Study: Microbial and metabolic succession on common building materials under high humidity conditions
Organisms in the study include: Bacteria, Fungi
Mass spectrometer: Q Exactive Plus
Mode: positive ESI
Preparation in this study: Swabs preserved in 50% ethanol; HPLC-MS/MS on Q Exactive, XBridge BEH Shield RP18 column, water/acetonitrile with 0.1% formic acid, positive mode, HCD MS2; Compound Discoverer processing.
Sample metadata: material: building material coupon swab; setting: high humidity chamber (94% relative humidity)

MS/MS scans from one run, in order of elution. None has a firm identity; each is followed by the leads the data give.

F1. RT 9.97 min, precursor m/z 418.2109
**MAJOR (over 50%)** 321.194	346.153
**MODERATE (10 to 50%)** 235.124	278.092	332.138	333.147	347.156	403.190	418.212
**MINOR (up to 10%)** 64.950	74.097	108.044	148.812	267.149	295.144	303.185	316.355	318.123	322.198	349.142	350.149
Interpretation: Small ions: 74.097 C4H12N+. Candidate ion formulas, none certain: C25H28N3O3+, score 0.45. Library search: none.

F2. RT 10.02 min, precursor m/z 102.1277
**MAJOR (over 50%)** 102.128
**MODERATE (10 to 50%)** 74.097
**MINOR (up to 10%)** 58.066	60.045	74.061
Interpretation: Likely Triethylamine, CCN(CC)CC (C6H15N, [M+H]+). Estimated probability 0.81.
Ranked candidates for C6H15N [M+H]+: Triethylamine, CCN(CC)CC 0.81; other 0.19
Annotated peaks: m/z 58.066 C3H8N+; m/z 74.097 C4H12N+; m/z 102.128 C6H16N+ precursor

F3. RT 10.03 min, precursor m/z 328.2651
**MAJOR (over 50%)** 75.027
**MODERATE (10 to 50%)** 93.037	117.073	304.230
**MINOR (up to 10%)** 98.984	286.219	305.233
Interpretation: Candidate ion formulas, none certain: C19H38NOS+, score 0.30. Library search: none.

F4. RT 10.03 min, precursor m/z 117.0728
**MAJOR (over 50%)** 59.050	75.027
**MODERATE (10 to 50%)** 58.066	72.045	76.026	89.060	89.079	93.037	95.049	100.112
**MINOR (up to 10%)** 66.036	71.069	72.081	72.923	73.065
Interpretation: Best ion formula, uncertain: C6H13S+. A better scan would help confirm this. Some main peaks are unassigned, so the spectrum may be mixed.

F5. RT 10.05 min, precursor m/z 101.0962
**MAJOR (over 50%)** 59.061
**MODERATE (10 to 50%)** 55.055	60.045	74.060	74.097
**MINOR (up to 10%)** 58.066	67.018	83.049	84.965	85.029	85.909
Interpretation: Best ion formula, uncertain: C6H13O+. Some main peaks are unassigned, so the spectrum may be mixed.

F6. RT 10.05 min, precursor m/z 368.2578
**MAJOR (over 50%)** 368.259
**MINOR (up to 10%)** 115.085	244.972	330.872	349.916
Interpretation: Best ion formula, uncertain: C24H34NO2+. A better scan would help confirm this.

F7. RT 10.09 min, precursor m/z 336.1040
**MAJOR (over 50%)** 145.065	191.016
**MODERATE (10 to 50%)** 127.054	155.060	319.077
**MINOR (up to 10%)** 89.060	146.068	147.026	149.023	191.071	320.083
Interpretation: Best ion formula, uncertain: C20H18NO2S+. Estimated probability 0.61.
Ranked candidates for C20H14O2S [M+NH4]+: 1-naphthalen-1-ylsulfonylnaphthalene, O=S(=O)(c1cccc2ccccc12)c1cccc2ccccc12 0.21; 2-naphthalen-2-ylsulfonylnaphthalene, O=S(=O)(c1ccc2ccccc2c1)c1ccc2ccccc2c1 0.11; 2-naphthalen-1-ylsulfonylnaphthalene, O=S(=O)(c1ccc2ccccc2c1)c1cccc2ccccc12 0.06; other 0.62
Annotated peaks: m/z 127.054 C10H7+; m/z 145.065 C10H9O+; m/z 147.026 C9H7S+; m/z 191.016 C10H7O2S+; m/z 319.077 C20H15O2S+

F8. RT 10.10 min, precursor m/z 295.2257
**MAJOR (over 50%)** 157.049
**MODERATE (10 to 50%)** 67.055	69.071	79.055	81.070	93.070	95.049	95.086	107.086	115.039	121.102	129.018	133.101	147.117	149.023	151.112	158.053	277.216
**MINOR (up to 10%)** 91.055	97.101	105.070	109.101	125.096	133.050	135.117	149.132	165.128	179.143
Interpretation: Ion C18H31O3+, likely [M+H]+ of C18H30O3; structure open. Estimated probability 0.83.
Annotated peaks: m/z 67.055 C5H7+; m/z 69.071 C5H9+; m/z 79.055 C6H7+; m/z 81.070 C6H9+; m/z 91.055 C7H7+; m/z 93.070 C7H9+; m/z 95.049 C6H7O+; m/z 95.086 C7H11+; m/z 97.101 C7H13+; m/z 105.070 C8H9+; m/z 107.086 C8H11+; m/z 109.101 C8H13+; m/z 115.039 C5H7O3+; m/z 121.102 C9H13+; m/z 125.096 C8H13O+; m/z 133.101 C10H13+; m/z 135.117 C10H15+; m/z 147.117 C11H15+; m/z 149.132 C11H17+; m/z 151.112 C10H15O+; m/z 165.128 C11H17O+; m/z 179.143 C12H19O+; m/z 277.216 C18H29O2+

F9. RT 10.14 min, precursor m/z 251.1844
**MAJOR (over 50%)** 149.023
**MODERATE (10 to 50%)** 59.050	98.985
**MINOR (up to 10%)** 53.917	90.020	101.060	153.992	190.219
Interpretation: Small ions: 59.050 C3H7O+. Formula: undetermined. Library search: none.

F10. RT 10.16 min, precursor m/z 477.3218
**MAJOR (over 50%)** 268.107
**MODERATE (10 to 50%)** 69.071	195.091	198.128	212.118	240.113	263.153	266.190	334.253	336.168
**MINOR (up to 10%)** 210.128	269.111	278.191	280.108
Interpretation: Best ion formula, uncertain: C29H41N4O2+. Estimated probability 0.51.
Annotated peaks: m/z 69.071 C5H9+; m/z 195.091 C13H11N2+; m/z 198.128 C14H16N+; m/z 210.128 C15H16N+; m/z 212.118 C13H14N3+; m/z 240.113 C14H14N3O+; m/z 263.153 C18H19N2+; m/z 266.190 C19H24N+; m/z 268.107 C15H14N3O2+; m/z 278.191 C20H24N+; m/z 280.108 C16H14N3O2+; m/z 334.253 C24H32N+

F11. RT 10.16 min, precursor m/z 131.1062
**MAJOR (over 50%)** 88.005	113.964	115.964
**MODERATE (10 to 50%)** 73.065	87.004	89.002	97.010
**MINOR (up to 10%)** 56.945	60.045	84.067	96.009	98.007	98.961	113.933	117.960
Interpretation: Ion C7H15O2+, likely [M+H]+ of C7H14O2; structure open. Some main peaks are unassigned, so the spectrum may be mixed.

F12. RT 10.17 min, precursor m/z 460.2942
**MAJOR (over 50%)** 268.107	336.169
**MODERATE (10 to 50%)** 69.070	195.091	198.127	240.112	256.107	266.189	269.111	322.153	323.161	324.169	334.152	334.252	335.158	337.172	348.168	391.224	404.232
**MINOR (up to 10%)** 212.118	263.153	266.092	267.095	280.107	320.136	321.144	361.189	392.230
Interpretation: Tentatively Dehydroechinulin, C=CC(C)(C)c1[nH]c2c(CC=C(C)C)cc(CC=C(C)C)cc2c1C=C1NC(=O)C(C)NC1=O or a related isomer (C29H37N3O2, [M+H]+). Estimated probability 0.50.
Ranked candidates for C29H37N3O2 [M+H]+: Dehydroechinulin, C=CC(C)(C)c1[nH]c2c(CC=C(C)C)cc(CC=C(C)C)cc2c1C=C1NC(=O)C(C)NC1=O 0.15; Cristatin A, C=CC(C)(C)c1[nH]c2c(CC=C(C)C)c(CC=C(C)C)ccc2c1C=C1NC(=O)C(C)NC1=O 0.09; Dehydrovariecolorin L, C=CC(C)(C)c1[nH]c2ccc(CC=C(C)C)c(CC=C(C)C)c2c1C=C1NC(=O)C(C)NC1=O 0.08; other 0.68
Annotated peaks: m/z 69.070 C5H9+; m/z 195.091 C13H11N2+; m/z 198.127 C14H16N+; m/z 212.118 C13H14N3+; m/z 240.112 C14H14N3O+; m/z 256.107 C14H14N3O2+; m/z 266.092 C15H12N3O2+; m/z 266.189 C19H24N+; m/z 268.107 C15H14N3O2+; m/z 280.107 C16H14N3O2+; m/z 324.169 C19H22N3O2+; m/z 334.252 C24H32N+; m/z 336.169 C20H22N3O2+; m/z 361.189 C23H25N2O2+; m/z 391.224 C24H29N3O2+•; m/z 404.232 C25H30N3O2+

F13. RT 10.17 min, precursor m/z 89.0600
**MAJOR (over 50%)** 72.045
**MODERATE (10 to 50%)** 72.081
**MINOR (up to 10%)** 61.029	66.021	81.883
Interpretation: Composition C4H9O2+; not identified further. A better scan would help confirm this. Some main peaks are unassigned, so the spectrum may be mixed.

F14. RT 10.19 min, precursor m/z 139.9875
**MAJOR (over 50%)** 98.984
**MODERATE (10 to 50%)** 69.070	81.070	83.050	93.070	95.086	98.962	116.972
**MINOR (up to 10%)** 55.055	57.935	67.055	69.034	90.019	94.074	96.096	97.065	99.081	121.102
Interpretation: Formula: undetermined. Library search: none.

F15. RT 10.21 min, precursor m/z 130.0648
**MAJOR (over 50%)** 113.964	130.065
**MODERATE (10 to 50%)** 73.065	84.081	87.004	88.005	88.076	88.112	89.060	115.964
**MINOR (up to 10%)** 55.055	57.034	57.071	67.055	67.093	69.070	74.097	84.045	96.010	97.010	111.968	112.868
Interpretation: Best ion formula, uncertain: C9H8N+. Possibly formed in the source. Some main peaks are unassigned, so the spectrum may be mixed.

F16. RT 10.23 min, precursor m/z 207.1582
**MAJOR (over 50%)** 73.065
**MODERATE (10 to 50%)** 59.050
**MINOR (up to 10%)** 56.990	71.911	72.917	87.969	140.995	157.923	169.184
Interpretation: Ion C10H23O4+, likely [M+H]+ of C10H22O4; structure open. Likely class: Organooxygen compounds. A better scan would help confirm this. Estimated probability 0.93.
Ranked candidates for C10H22O4 [M+H]+: COCC(C)OCC(C)OCC(C)O 0.39; 2-[2-(2-methoxypropoxy)propoxy]propan-1-ol, COC(C)COC(C)COC(C)CO 0.04; other 0.57
Annotated peaks: m/z 59.050 C3H7O+; m/z 73.065 C4H9O+

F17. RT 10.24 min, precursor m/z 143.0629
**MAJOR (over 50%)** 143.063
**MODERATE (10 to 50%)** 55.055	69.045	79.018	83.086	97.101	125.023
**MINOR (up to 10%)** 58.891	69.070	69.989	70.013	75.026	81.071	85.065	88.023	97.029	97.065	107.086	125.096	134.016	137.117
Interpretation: Best ion formula, uncertain: C6H11N2S+. This spectrum alone may not be enough to confirm it.

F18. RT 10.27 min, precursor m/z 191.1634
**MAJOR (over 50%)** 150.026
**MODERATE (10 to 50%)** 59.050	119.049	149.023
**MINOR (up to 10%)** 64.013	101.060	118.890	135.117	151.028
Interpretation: Best ion formula, uncertain: C10H23O3+. Some main peaks are unassigned, so the spectrum may be mixed.

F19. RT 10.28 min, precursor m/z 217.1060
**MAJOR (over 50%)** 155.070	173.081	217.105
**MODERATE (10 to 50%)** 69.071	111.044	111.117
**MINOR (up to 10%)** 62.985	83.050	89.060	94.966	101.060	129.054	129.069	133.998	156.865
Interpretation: Candidate ion formulas, none certain: C10H17O5+, score 0.84. If right, neutral C10H16O5, [M+H]+. Under C10H17O5+: main product ions: 173.081 C8H13O4+, 155.070 C8H11O3+, 129.054 C6H9O3+, 111.117 C8H15+, 111.044 C6H7O2+, 101.060 C5H9O2+, 89.060 C4H9O2+, 83.050 C5H7O+, 69.071 C5H9+. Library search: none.
